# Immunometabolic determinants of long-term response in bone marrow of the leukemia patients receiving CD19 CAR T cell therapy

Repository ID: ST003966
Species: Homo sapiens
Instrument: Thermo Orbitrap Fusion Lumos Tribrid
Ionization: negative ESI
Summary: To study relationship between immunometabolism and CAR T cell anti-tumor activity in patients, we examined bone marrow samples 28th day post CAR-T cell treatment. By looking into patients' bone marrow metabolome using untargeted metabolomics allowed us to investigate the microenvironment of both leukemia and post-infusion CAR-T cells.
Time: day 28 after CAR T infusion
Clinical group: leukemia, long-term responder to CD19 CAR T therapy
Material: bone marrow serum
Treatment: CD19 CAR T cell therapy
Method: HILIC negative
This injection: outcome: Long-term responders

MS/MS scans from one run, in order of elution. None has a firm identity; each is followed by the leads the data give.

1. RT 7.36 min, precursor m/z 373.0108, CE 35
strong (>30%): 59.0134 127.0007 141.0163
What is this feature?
Fragments with one fitting formula: 59.0134 C2H3O2-. Tentative formulas, best first: C14H8F3N2O5S- (100% of fragment height). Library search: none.

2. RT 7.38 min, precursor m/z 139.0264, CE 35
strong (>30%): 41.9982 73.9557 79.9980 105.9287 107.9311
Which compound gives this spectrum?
Likely inorganic or metal-containing ion. Confidence 0.65.

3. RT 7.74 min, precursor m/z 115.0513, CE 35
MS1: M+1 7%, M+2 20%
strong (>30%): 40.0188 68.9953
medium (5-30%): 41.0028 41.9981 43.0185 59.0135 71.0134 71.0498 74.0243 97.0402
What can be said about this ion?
Ion C4H7N2O2-, likely [M-H]- of C4H8N2O2; structure open. Confidence 0.87.
Peak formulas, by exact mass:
  40.0188 C2H2N- (loss of C2H5NO2)
  41.0028 C2HO- (loss of C2H6N2O)
  41.9981 CNO- (loss of C3H7NO)
  43.0185 C2H3O- (loss of C2H4N2O)
  59.0135 C2H3O2- (loss of C2H4N2)
  71.0134 C3H3O2- (loss of CH4N2)
  74.0243 C2H4NO2- (loss of C2H3N)
  97.0402 C4H5N2O- (loss of H2O)

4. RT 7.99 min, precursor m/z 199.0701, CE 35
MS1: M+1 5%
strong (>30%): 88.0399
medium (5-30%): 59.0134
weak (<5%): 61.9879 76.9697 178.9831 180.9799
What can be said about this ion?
Fragments with one fitting formula: 88.0399 C3H6NO2-, 59.0134 C2H3O2-. No formula scored well. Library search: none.

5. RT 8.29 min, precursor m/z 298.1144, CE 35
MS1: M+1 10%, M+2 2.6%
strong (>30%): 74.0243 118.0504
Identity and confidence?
Best ion formula, uncertain: C10H20NO9-. Confidence 0.87.
Peak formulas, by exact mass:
  74.0243 C2H4NO2-
  118.0504 C4H8NO3-

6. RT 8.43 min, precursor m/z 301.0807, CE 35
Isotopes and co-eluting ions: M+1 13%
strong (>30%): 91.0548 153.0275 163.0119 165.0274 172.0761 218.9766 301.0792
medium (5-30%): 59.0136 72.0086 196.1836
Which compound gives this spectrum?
Likely Asp-Phe, NC(CC(=O)O)C(=O)NC(Cc1ccccc1)C(=O)O or a close isomer (C13H16N2O5, [M+Na-2H]-). Class: Carboxylic acids and derivatives. Another ion of the same compound would help confirm this. Confidence 0.85.
Peak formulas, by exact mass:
  59.0136 C2H3O2-
  72.0086 C2H2NO2-
  91.0548 C7H7-
  153.0275 C4H6N2NaO3-
  163.0119 C5H4N2NaO3-
  165.0274 C5H6N2NaO3-
  172.0761 C11H10NO-
  301.0792 precursor

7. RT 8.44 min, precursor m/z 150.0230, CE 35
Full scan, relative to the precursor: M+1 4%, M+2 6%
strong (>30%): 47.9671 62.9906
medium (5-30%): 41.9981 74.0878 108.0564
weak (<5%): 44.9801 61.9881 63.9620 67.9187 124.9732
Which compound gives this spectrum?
[M-H]- of C4H9NO3S; best candidate, uncertain: S-Methyl-cysteine sulfoxide, C[S+]([O-])CC(N)C(=O)O. Class: Carboxylic acids and derivatives. Confidence 0.57.
Peak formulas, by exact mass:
  41.9981 CNO-
  62.9906 CH3OS- (loss of C3H5NO2)
Chance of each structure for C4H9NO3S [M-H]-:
  S-Methyl-cysteine sulfoxide, C[S+]([O-])CC(N)C(=O)O 0.57
  not listed 0.43

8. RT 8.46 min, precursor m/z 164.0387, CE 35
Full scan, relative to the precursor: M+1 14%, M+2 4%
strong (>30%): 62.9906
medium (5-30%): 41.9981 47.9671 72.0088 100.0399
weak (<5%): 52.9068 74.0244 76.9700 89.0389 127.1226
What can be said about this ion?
[M-H]- of C5H11NO3S, probably Methionine sulfoxide, C[S+]([O-])CCC(N)C(=O)O. Class: Carboxylic acids and derivatives. Confidence 0.82.
Peak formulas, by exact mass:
  41.9981 CNO-
  62.9906 CH3OS-
  72.0088 C2H2NO2- (loss of C3H8OS)
  74.0244 C2H4NO2- glycinate
  100.0399 C4H6NO2- (*CCC(N)C(=O)O)
Chance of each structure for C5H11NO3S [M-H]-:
  Methionine sulfoxide, C[S+]([O-])CCC(N)C(=O)O 0.82
  not listed 0.18
